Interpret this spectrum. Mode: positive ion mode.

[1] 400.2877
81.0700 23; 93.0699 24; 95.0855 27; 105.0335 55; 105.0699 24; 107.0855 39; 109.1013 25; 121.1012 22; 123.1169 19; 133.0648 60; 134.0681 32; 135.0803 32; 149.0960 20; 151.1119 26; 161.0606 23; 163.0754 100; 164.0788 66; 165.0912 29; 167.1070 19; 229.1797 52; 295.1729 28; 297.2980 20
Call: Small ions: 167.1070 C10H15O2+, 165.0912 C10H13O2+, 151.1119 C10H15O+, 149.0960 C10H13O+, 135.0803 C9H11O+, 123.1169 C9H15+, 121.1012 C9H13+, 109.1013 C8H13+, 107.0855 C8H11+, 105.0699 C8H9+, 95.0855 C7H11+, 93.0699 C7H9+, 81.0700 C6H9+. No confident formula. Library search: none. Retention 10.3 min.

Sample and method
Source given for the study: environmental samples
Acquired on: Q Exactive
Study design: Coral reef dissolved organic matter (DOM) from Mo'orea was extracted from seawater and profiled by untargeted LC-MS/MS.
Method: Q Exactive LC-MS/MS, PPL extract
Material: seawater DOM (PPL extract)
Setting: coral reef, Mo'orea
Data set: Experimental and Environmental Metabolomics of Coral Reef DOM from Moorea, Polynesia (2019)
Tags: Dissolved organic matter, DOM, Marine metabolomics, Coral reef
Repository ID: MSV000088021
